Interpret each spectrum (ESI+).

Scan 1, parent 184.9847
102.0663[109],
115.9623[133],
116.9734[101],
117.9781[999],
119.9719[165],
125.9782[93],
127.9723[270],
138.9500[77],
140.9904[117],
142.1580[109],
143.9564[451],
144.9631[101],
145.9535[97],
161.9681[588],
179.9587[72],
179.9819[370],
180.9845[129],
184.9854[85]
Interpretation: Reads as inorganic or metal-containing ion. Elutes at 12.4 min.

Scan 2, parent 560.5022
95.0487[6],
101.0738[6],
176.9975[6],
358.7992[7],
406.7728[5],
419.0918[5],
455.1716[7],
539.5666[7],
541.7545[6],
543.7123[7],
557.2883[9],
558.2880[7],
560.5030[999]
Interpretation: Best ion formula, uncertain: C36H66NO3+. A better scan would help confirm this. Elutes at 12.4 min.

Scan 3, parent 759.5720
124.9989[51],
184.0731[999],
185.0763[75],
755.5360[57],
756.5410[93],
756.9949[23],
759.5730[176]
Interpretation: Tentatively the lipid PC 34:2 (C42H80NO8P, [M+H]+). What was isolated is the M+1 isotope of that ion. Elutes at 12.4 min.

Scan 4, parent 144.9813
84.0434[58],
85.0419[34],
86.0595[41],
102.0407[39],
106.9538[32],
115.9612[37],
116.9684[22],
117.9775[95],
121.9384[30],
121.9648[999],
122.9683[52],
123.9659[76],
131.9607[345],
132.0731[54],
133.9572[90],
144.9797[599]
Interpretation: Reads as inorganic or metal-containing ion. Elutes at 12.5 min.

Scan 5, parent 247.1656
80.9473[101],
117.0679[79],
121.0767[87] "C7H9N2+",
124.0869[999] "C6H10N3+",
125.0878[267],
148.0816[130],
153.9795[69],
158.9854[94],
163.1254[115],
165.1137[260] "C8H13N4+ (loss of C4H6N2)",
173.0569[79],
178.0034[79],
181.9785[87],
189.1228[76],
205.1096[69],
206.1389[112] "C10H16N5+ (loss of C2H3N)",
228.2308[83],
247.1623[433]
Interpretation: Best ion formula, uncertain: C12H19N6+. A better scan would help confirm this. Elutes at 12.5 min.

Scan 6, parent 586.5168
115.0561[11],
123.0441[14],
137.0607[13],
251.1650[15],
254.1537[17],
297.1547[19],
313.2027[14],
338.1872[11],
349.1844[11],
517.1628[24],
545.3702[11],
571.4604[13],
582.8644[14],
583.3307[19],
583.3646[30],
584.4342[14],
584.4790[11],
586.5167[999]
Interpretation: Composition C36H69NNaO3+; not identified further. Another ion of the same compound would help confirm this. Elutes at 12.5 min.

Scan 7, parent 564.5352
250.2534[95] "C17H32N+",
262.2531[999] "C18H32N+",
263.2566[222],
264.2661[36],
280.2639[165] "C18H34NO+",
281.2668[29],
528.5229[51],
546.5254[732] "C36H68NO2+ (loss of H2O)",
547.5273[211],
548.5312[64],
561.3228[25],
561.4019[24],
564.5336[22] "C36H70NO3+ (precursor)"
Interpretation: Best ion formula, uncertain: C36H70NO3+. Another ion of the same compound would help confirm this. Elutes at 12.5 min.

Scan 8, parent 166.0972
80.9468[81],
83.0626[110],
107.0570[90],
108.0774[38],
120.0801[70],
123.0941[78],
124.0864[817] "C6H10N3+ (loss of C2H2O)",
125.0899[46],
148.0839[81],
151.0077[55],
166.0972[999] "C8H12N3O+ (precursor)"
Interpretation: Likely formula C8H11N3O ([M+H]+, ion C8H12N3O+). A better scan would help confirm this. Elutes at 12.6 min.

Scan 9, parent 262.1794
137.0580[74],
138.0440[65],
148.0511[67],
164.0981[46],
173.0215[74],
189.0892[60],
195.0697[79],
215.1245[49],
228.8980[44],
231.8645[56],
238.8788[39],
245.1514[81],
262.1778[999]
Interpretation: Best ion formula, uncertain: C16H24NO2+. A better scan would help confirm this. Elutes at 12.6 min.

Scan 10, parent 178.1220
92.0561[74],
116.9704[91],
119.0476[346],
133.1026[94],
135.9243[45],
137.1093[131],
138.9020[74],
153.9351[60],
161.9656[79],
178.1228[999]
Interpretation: Best ion formula, uncertain: C11H16NO+. A better scan would help confirm this. Elutes at 12.7 min.

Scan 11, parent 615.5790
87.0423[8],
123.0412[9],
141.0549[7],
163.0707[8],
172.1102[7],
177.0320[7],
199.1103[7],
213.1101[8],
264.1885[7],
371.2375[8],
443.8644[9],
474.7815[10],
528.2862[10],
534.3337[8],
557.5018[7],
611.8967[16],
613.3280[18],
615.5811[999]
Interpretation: Composition C38H76N2NaO2+; not identified further. Another ion of the same compound would help confirm this. Elutes at 12.8 min.

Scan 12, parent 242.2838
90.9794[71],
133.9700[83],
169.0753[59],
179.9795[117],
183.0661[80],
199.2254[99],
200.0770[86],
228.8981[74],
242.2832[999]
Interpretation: Best ion formula, uncertain: C16H36N+. Elutes at 12.9 min.

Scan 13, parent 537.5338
135.0423[26],
186.1369[27],
254.2401[23],
281.2931[283] "C18H37N2+",
282.2792[999] "C18H36NO+",
283.2841[136],
284.2888[24],
296.2640[21],
299.3050[232] "C18H39N2O+",
300.3104[68],
389.1260[24],
391.2085[20],
404.6631[24],
535.1833[27],
535.3734[23],
537.5354[744] "C34H69N2O2+ (precursor)"
Interpretation: [M+H]+ of C34H68N2O2; a weak lead is N-[2-(hexadecanoylamino)ethyl]hexadecanamide, CCCCCCCCCCCCCCCC(=O)NCCNC(=O)CCCCCCCCCCCCCCC or something close to it. Class: Fatty Acyls. A better scan would help confirm this. Elutes at 12.9 min.
Ranked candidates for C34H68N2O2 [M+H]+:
- N-[2-(hexadecanoylamino)ethyl]hexadecanamide, CCCCCCCCCCCCCCCC(=O)NCCNC(=O)CCCCCCCCCCCCCCC 0.64
- other 0.36

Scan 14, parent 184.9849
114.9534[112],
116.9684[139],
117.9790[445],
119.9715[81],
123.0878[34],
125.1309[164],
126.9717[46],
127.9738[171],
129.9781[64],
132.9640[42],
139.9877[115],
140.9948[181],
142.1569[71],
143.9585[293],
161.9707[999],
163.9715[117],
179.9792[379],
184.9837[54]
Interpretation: Reads as inorganic or metal-containing ion. Elutes at 13.0 min.

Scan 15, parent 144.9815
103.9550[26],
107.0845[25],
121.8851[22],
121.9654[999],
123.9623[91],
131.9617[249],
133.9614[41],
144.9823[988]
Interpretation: Reads as inorganic or metal-containing ion. Elutes at 13.0 min.

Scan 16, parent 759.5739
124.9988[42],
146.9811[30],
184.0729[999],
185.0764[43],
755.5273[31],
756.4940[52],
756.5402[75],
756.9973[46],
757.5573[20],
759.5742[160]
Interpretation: Likely the lipid PC 34:2 (C42H80NO8P, [M+H]+). What was isolated is the M+1 isotope of that ion. Elutes at 13.0 min.

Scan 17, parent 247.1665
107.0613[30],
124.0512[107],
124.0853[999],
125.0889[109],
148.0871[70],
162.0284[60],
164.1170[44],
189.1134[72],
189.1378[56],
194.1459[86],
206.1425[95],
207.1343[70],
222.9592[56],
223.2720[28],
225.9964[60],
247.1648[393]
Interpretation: Best ion formula, uncertain: C12H19N6+. A better scan would help confirm this. Much of the strong signal is not assigned to this ion. Elutes at 13.0 min.

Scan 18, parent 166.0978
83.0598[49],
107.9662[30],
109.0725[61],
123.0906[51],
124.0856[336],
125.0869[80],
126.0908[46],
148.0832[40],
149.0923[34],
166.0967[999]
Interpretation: Best ion formula, uncertain: C8H12N3O+. A better scan would help confirm this. Elutes at 13.1 min.

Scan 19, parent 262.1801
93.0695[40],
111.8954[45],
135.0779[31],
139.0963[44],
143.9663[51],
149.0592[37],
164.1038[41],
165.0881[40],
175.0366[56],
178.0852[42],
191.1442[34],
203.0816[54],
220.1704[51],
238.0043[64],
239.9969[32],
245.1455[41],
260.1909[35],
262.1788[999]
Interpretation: Best ion formula, uncertain: C16H24NO2+. Elutes at 13.1 min.

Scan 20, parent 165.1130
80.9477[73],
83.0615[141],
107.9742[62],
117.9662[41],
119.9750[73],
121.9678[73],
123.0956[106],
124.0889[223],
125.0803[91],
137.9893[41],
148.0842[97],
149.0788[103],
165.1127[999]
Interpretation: Best ion formula, uncertain: C8H13N4+. A better scan would help confirm this. Elutes at 13.1 min.

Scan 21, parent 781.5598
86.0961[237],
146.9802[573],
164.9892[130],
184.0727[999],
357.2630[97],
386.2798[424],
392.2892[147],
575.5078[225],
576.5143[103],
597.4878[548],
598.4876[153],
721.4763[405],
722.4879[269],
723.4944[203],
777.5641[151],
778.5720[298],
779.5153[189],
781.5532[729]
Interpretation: Tentatively the lipid PC 36:5 (C44H78NO8P, [M+H]+). What was isolated is the M+1 isotope of that ion. Elutes at 13.2 min.

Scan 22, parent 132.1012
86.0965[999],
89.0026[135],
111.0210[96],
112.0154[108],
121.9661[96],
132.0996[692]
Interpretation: Mass differences fit CH2O2 to 86.0965. Small ions: 86.0965 C5H12N+. Often a marker: 86.0965 (leucine or isoleucine immonium); isomers are possible. Ranked ion formulas (unconfirmed): C6H14NO2+ (43% of fragment height). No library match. Elutes at 13.2 min.

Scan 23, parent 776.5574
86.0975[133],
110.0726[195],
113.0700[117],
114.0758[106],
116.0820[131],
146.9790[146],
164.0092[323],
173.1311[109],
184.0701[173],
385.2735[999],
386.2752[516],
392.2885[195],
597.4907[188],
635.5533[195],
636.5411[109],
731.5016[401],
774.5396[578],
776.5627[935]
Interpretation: Mass differences fit C2H7N to 731.5016. Small ions: 113.0700 C5H9N2O+. No formula scored well. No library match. Elutes at 13.3 min.

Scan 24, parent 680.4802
251.0496[122],
327.0732[143],
328.0785[81],
383.1400[111] "C22H24O4P+",
384.1433[67],
439.2018[349] "C26H32O4P+",
440.2029[106],
495.2685[525],
496.2696[204],
551.3279[468] "C34H48O4P+",
552.3317[236],
607.3895[447] "C38H56O4P+ (loss of C4H11N)",
608.3928[178],
663.4534[999] "C42H64O4P+ (loss of NH3)",
664.4540[462],
665.4630[129],
666.4599[64],
677.4104[108]
Interpretation: Likely Tris(2,4-di-tert-butylphenyl)phosphate, CC(C)(C)c1ccc(OP(=O)(Oc2ccc(C(C)(C)C)cc2C(C)(C)C)Oc2ccc(C(C)(C)C)cc2C(C)(C)C)c(C(C)(C)C)c1 or a close isomer (C42H63O4P, [M+NH4]+). Class: Organic phosphoric acids and derivatives. Elutes at 13.4 min.
Ranked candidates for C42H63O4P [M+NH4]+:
- Tris(2,4-di-tert-butylphenyl)phosphate, CC(C)(C)c1ccc(OP(=O)(Oc2ccc(C(C)(C)C)cc2C(C)(C)C)Oc2ccc(C(C)(C)C)cc2C(C)(C)C)c(C(C)(C)C)c1 0.39
- other 0.61

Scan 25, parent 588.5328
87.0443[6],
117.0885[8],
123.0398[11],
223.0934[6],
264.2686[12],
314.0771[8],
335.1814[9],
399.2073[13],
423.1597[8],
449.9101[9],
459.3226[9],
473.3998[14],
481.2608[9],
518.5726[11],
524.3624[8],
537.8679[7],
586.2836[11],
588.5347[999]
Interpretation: Composition C36H71NNaO3+; not identified further. Another ion of the same compound would help confirm this. Elutes at 13.4 min.

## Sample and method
Sample origin: Mus musculus
Instrument: Bruker impact HD (Q-TOF)
Preparation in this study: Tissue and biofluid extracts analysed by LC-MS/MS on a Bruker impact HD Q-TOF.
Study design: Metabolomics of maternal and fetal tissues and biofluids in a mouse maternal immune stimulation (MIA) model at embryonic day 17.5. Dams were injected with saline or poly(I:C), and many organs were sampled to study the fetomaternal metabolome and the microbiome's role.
Time: embryonic day 17.5
Title: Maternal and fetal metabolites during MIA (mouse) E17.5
Keywords: Microbiome, pregnancy, fetomaternal
